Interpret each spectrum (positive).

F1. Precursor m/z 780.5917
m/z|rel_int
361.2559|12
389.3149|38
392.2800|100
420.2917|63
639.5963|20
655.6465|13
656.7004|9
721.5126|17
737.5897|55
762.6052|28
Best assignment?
Composition C45H83NO7P+; not identified further. A better scan would help confirm this. Estimated probability 0.92. Retention time: 3827 s.
Assigned peaks: 392.2800: C23H38NO4+ | 420.2917: C28H38NO2+

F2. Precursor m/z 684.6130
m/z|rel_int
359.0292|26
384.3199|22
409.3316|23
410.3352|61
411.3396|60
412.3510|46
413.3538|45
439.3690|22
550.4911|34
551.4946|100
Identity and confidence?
Best ion formula, uncertain: C41H82NO6+. Retention time: 3841 s.

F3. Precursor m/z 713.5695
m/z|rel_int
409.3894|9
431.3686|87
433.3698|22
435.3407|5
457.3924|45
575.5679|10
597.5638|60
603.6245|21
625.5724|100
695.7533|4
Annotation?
Composition C43H78NaO6+; not identified further. A better scan would help confirm this. Retention time: 3873 s.

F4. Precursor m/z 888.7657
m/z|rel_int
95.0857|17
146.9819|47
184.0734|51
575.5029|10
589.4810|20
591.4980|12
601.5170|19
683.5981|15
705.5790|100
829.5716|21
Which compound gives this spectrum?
Small ions: 95.0857 C7H11+. No confident formula. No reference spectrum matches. Retention time: 3890 s.

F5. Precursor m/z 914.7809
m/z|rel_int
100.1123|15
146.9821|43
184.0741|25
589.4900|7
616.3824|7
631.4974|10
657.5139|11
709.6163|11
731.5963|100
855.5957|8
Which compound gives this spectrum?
Small ions: 100.1123 C6H14N+. No confident formula. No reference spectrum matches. Retention time: 3892 s.

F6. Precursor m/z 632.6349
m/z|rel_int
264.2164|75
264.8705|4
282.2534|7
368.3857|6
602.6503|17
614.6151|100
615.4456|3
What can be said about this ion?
Composition C42H82NO2+; not identified further. A better scan would help confirm this. Retention time: 3895 s.

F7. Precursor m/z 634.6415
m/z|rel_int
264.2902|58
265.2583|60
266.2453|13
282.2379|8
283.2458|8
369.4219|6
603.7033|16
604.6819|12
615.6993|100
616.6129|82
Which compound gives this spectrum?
Best ion formula, uncertain: C42H82NO2+. What was isolated is the M+2 isotope of that ion. Retention time: 3899 s.

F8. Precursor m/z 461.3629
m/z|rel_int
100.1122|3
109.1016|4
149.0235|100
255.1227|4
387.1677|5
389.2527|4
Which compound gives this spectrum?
Likely formula C29H48O4 ([M+H]+, ion C29H49O4+). Likely class: Benzene and substituted derivatives. A better scan would help confirm this. Estimated probability 0.86. Retention time: 3906 s.
Chance of each structure for C29H48O4 [M+H]+: 1-O-decyl 2-O-undecyl benzene-1,2-dicarboxylate, CCCCCCCCCCCOC(=O)c1ccccc1C(=O)OCCCCCCCCCC 0.13 | 2-henicosoxycarbonylbenzoic acid, CCCCCCCCCCCCCCCCCCCCCOC(=O)c1ccccc1C(=O)O 0.08 | not listed 0.79
Assigned peaks: 109.1016: C8H13+ | 149.0235: C8H5O3+

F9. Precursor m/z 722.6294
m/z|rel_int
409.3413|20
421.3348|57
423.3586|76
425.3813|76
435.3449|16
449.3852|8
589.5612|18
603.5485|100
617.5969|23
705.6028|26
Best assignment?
Composition C44H84NO6+; not identified further. A better scan would help confirm this. Retention time: 3925 s.

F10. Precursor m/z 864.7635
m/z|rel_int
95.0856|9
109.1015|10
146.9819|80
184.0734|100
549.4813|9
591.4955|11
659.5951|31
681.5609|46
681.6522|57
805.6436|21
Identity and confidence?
Small ions: 109.1015 C8H13+, 95.0856 C7H11+. No confident formula. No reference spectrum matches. Retention time: 3934 s.

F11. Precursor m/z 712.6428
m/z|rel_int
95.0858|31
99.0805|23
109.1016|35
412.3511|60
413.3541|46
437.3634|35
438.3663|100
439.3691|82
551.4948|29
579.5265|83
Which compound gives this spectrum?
Best ion formula, uncertain: C43H86NO6+. Retention time: 3937 s.

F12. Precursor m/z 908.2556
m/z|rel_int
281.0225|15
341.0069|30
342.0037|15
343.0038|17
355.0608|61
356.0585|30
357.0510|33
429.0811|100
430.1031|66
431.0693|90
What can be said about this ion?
Reads as siloxane background ion. A better scan would help confirm this. Estimated probability 0.93. Retention time: 3947 s.

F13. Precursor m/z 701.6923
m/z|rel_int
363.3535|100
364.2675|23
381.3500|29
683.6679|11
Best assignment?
Composition C46H89N2O2+; not identified further. A better scan would help confirm this. Some main peaks are unassigned, so the spectrum may be mixed. Retention time: 3959 s.

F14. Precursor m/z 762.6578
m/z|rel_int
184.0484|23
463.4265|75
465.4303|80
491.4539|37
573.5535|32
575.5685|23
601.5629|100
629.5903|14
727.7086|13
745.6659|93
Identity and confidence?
Composition C47H88NO6+; not identified further. A better scan would help confirm this. Retention time: 3964 s.

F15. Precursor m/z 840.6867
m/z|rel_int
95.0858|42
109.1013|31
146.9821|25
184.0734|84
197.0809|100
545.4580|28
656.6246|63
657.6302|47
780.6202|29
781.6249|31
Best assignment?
Small ions: 109.1013 C8H13+, 95.0858 C7H11+. No confident formula. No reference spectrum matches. Retention time: 4011 s.

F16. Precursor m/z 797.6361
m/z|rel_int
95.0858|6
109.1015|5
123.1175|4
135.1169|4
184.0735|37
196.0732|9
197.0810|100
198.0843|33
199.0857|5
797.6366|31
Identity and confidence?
Small ions: 109.1015 C8H13+, 95.0858 C7H11+. No confident formula. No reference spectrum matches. Retention time: 4018 s.

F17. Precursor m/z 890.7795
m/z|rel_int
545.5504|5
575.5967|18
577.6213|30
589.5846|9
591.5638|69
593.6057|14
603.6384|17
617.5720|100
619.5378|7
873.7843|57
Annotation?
Composition C55H104NO7+; not identified further. A better scan would help confirm this. Retention time: 4025 s.

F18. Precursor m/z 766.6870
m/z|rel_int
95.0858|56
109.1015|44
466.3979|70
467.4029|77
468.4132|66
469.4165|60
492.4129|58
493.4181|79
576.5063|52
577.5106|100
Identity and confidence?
Small ions: 109.1015 C8H13+, 95.0858 C7H11+. No confident formula. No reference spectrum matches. Retention time: 4027 s.

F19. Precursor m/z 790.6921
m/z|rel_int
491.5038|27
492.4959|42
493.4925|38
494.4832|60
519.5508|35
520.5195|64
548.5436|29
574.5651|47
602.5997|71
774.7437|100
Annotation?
Composition C49H92NO6+; not identified further. A better scan would help confirm this. Retention time: 4034 s.

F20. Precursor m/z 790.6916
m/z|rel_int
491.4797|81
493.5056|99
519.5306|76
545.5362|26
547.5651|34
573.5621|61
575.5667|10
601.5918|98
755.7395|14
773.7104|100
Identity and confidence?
Composition C49H92NO6+; not identified further. A better scan would help confirm this. Retention time: 4038 s.

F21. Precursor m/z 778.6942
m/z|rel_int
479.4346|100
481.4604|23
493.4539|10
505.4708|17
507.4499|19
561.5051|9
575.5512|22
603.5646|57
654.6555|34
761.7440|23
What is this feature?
Composition C48H92NO6+; not identified further. A better scan would help confirm this. Estimated probability 0.93. Retention time: 4063 s.
Assigned peaks: 481.4604: C31H61O3+ | 654.6555: C45H84NO+

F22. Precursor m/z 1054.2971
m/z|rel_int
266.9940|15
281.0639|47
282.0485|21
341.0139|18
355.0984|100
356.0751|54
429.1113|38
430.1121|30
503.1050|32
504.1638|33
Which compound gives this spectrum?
Reads as siloxane background ion. A better scan would help confirm this. Estimated probability 0.93. Retention time: 4065 s.

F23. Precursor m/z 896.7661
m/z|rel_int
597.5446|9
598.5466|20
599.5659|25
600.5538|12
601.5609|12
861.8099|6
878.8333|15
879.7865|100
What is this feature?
Best ion formula, uncertain: C57H102NO6+. A better scan would help confirm this. Some main peaks are unassigned, so the spectrum may be mixed. Retention time: 4082 s.

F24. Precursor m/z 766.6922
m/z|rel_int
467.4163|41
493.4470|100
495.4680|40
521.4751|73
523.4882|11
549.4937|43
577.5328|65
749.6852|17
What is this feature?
Composition C47H92NO6+; not identified further. Retention time: 4089 s.

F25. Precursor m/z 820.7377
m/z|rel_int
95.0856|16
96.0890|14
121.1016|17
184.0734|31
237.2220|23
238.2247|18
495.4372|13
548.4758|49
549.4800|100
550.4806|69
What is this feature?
Small ions: 121.1016 C9H13+, 95.0856 C7H11+. No confident formula. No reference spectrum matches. Retention time: 4090 s.

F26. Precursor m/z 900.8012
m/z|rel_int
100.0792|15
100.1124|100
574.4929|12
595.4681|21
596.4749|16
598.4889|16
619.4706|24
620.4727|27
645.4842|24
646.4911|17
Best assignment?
Best ion formula, uncertain: C57H106NO6+. Retention time: 4105 s.

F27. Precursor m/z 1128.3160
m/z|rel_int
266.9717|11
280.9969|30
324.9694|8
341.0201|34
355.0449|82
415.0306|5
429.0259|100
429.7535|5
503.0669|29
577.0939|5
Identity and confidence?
Reads as siloxane background ion. A better scan would help confirm this. Estimated probability 0.93. Retention time: 4109 s.

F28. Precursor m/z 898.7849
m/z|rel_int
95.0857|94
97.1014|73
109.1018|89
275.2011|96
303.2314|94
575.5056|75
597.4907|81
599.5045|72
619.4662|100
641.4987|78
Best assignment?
Best ion formula, uncertain: C57H104NO6+. Retention time: 4115 s.

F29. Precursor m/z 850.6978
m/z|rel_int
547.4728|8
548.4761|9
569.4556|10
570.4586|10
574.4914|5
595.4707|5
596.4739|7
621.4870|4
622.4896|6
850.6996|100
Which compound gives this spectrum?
No confident formula. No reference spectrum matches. Retention time: 4116 s.

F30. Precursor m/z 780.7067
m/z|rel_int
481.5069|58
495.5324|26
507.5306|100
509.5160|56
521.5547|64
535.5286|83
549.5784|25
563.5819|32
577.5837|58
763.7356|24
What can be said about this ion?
Composition C48H94NO6+; not identified further. A better scan would help confirm this. Retention time: 4121 s.

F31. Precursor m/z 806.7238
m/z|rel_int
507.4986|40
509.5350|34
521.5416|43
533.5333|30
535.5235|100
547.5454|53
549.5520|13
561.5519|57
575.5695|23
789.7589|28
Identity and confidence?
Best ion formula, uncertain: C50H96NO6+. Retention time: 4123 s.

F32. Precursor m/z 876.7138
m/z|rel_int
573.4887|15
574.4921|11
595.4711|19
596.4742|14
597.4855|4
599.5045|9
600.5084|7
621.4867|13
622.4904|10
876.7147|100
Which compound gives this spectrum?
No confident formula. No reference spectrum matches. Retention time: 4125 s.

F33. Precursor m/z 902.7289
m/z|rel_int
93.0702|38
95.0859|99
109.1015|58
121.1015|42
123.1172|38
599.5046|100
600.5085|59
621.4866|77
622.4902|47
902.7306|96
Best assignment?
Best ion formula, uncertain: C57H98NaO6+. Retention time: 4133 s.

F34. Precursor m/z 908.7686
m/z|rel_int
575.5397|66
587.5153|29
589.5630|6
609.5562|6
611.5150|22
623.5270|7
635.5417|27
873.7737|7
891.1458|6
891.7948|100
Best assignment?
Best ion formula, uncertain: C58H102NO6+. Estimated probability 0.79. Retention time: 4140 s.
Assigned peaks: 575.5397: C38H71O3+ | 623.5270: C38H71O6+ | 635.5417: C43H71O3+

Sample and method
Species: Mus musculus
Acquired on: LTQ Orbitrap Velos Pro
Preparation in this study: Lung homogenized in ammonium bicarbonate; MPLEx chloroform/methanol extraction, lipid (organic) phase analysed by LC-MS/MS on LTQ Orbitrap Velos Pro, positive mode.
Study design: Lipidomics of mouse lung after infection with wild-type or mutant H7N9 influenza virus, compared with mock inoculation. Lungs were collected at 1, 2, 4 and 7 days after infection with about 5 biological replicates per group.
Material: lung
Method: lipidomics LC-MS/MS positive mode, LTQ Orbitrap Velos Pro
Time: 2 days
Dataset: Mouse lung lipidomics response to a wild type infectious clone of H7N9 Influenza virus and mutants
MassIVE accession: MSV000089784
